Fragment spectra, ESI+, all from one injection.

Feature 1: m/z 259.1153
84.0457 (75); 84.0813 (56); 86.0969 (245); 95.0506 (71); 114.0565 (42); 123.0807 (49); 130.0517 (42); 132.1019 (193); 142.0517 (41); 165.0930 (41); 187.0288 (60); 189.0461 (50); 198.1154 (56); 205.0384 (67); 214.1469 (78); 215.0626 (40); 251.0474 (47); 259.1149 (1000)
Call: By mass alone: 123.0807 C8H11O+, 86.0969 C5H12N+, 84.0813 C5H10N+. No confident formula. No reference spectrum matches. Retention 1.3 min.

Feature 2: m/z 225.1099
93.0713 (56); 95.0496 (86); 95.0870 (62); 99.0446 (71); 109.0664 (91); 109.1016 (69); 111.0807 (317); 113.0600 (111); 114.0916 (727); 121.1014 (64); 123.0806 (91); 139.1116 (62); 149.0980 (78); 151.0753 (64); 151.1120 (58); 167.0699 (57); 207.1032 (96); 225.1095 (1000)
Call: Best ion formula, uncertain: C10H18NaO4+. Retention 1.2 min.

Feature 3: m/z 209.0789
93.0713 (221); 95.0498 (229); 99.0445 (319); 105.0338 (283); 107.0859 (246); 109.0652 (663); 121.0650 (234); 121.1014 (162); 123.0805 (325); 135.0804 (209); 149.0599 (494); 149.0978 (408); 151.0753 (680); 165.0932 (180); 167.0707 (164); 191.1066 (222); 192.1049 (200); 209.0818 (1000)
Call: By mass alone: 167.0707 C9H11O3+, 135.0804 C9H11O+, 123.0805 C8H11O+, 109.0652 C7H9O+, 107.0859 C8H11+, 99.0445 C5H7O2+, 95.0498 C6H7O+. No confident formula. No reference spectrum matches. Retention 1.3 min.

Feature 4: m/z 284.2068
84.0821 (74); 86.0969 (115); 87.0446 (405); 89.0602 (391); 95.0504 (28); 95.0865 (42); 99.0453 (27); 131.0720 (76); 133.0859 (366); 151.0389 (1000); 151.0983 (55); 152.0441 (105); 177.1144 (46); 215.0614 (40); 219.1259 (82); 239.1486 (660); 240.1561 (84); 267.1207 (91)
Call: Best ion formula, uncertain: C12H30NO6+. Estimated probability 0.63. Retention 1.3 min.
Peaks: m/z 87.0446 C4H7O2+; m/z 89.0602 C4H9O2+; m/z 95.0865 C7H11+; m/z 133.0859 C6H13O3+; m/z 239.1486 C10H23O6+
Chance of each structure for C12H26O6 [M+NH4]+: 3,6,9,12,15-Pentaoxaheptadecan-1-ol, CCOCCOCCOCCOCCOCCO (0.18); CCOC(COCCOCCOCCO)OCC (in silico) (0.03); other (0.79)

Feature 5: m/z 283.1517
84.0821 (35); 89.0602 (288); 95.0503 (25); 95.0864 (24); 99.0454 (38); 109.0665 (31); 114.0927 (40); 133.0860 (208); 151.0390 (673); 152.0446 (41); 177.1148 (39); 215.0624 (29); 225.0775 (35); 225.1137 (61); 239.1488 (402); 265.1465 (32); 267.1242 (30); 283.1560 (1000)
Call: By mass alone: 133.0860 C6H13O3+, 89.0602 C4H9O2+. No confident formula. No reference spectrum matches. Retention 1.3 min.

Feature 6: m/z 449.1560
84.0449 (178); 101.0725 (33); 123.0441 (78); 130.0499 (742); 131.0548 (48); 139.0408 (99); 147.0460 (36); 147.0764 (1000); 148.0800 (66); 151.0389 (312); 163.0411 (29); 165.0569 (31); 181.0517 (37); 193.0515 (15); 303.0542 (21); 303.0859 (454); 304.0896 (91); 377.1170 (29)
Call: Ion C21H25N2O9+, likely [M+H]+ of C21H24N2O9; structure open. Estimated probability 0.88. Retention 1.3 min.
Peaks: m/z 84.0449 C4H6NO+; m/z 123.0441 C7H7O2+; m/z 130.0499 C5H8NO3+; m/z 147.0764 C5H11N2O3+; m/z 151.0389 C8H7O3+; m/z 303.0859 C16H15O6+
Chance of each structure for C21H24N2O9 [M+H]+: NC(=O)CCC(NCc1c(O)cc(O)c2c1OC(c1ccc(O)c(O)c1)C(O)C2)C(=O)O (in silico) (0.15); other (0.85)

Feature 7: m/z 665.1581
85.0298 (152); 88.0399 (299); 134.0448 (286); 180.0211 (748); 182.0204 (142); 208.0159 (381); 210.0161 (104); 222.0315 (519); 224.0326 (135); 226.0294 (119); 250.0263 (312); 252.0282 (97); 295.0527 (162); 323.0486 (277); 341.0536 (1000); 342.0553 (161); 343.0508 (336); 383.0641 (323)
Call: Precursor loses C12H20O10 to 341.0536. By mass alone: 88.0399 C3H6NO2+. No confident formula. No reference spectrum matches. Retention 1.2 min.

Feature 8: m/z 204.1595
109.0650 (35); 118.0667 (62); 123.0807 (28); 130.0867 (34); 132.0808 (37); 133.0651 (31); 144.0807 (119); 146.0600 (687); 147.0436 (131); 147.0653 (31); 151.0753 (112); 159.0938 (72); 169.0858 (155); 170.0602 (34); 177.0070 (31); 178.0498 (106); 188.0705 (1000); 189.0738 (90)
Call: Best ion formula, uncertain: C10H22NO3+. A better scan would help confirm this. Some main peaks are unassigned, so the spectrum may be mixed. Retention 1.3 min.

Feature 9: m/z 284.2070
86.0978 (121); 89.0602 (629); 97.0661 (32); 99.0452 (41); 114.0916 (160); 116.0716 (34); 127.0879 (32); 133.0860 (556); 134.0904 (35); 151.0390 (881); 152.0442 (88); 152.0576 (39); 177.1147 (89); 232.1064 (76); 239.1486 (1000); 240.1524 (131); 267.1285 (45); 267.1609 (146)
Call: Ion C12H30NO6+, likely [M+NH4]+ of C12H26O6; structure open. Class: Organooxygen compounds. A better scan would help confirm this. Estimated probability 0.85. Retention 1.2 min.
Peaks: m/z 89.0602 C4H9O2+; m/z 133.0860 C6H13O3+; m/z 239.1486 C10H23O6+
Chance of each structure for C12H26O6 [M+NH4]+: 3,6,9,12,15-Pentaoxaheptadecan-1-ol, CCOCCOCCOCCOCCOCCO (0.49); other (0.51)

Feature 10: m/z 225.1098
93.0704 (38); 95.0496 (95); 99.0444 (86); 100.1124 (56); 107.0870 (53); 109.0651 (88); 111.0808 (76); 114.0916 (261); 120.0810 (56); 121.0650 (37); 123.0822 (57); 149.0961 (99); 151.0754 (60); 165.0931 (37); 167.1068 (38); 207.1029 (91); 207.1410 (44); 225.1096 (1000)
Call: By mass alone: 120.0810 C8H10N+, 114.0916 C6H12NO+, 111.0808 C7H11O+, 99.0444 C5H7O2+. No confident formula. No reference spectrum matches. Retention 1.3 min.

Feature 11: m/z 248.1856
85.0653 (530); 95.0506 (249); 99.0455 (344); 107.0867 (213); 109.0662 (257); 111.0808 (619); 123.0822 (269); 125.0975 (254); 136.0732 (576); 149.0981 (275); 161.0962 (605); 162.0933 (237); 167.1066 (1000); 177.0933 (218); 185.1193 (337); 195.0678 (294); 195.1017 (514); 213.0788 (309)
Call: Best ion formula, uncertain: C12H26NO4+. Retention 1.3 min.

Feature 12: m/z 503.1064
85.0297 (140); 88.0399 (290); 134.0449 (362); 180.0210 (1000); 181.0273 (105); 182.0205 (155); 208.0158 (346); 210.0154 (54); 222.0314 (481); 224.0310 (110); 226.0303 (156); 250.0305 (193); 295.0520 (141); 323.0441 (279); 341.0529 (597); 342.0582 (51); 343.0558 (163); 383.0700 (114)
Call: Best ion formula, uncertain: C20H24ClN2O11+. Estimated probability 0.59. Retention 1.3 min.
Peaks: m/z 88.0399 C3H6NO2+; m/z 134.0449 C4H8NO4+; m/z 180.0210 C9H7ClNO+; m/z 182.0205 C8H6O5+•; m/z 208.0158 C10H7ClNO2+; m/z 222.0314 C11H9ClNO2+; m/z 224.0310 C10H8O6+•; m/z 226.0303 C13H7ClN2+•; m/z 250.0305 C15H7ClN2+•; m/z 295.0520 C18H12ClO2+; m/z 323.0441 C14H12ClN2O5+; m/z 341.0529 C14H14ClN2O6+

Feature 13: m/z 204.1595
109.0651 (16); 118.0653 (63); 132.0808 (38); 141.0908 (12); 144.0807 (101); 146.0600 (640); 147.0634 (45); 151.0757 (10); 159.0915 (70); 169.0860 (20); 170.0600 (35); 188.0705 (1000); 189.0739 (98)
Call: Best ion formula, uncertain: C10H22NO3+. A better scan would help confirm this. Some main peaks are unassigned, so the spectrum may be mixed. Retention 1.2 min.

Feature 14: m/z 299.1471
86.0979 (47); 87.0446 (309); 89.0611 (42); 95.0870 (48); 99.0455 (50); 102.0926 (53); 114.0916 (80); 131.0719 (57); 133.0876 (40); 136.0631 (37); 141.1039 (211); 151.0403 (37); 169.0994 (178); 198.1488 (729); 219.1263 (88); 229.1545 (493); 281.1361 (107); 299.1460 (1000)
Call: Best ion formula, uncertain: C13H24NaO6+. A better scan would help confirm this. Retention 1.3 min.

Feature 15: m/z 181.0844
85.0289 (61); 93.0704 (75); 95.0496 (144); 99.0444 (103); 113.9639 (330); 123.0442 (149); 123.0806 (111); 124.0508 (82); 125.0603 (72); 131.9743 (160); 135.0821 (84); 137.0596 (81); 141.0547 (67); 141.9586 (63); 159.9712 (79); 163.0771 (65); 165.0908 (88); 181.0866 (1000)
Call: By mass alone: 141.0547 C7H9O3+, 125.0603 C7H9O2+, 124.0508 C5H6N3O+, 123.0806 C8H11O+, 123.0442 C7H7O2+, 99.0444 C5H7O2+, 95.0496 C6H7O+, 93.0704 C7H9+, 85.0289 C4H5O2+. No confident formula. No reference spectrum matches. Retention 1.2 min.

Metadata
Listed for the study as a whole: Homo sapiens, environmental samples
Instrument: Orbitrap (Q-Exactive)
Preparation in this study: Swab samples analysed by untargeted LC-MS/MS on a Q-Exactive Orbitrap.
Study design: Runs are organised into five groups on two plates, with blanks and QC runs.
Sample metadata: material: swab
Accession: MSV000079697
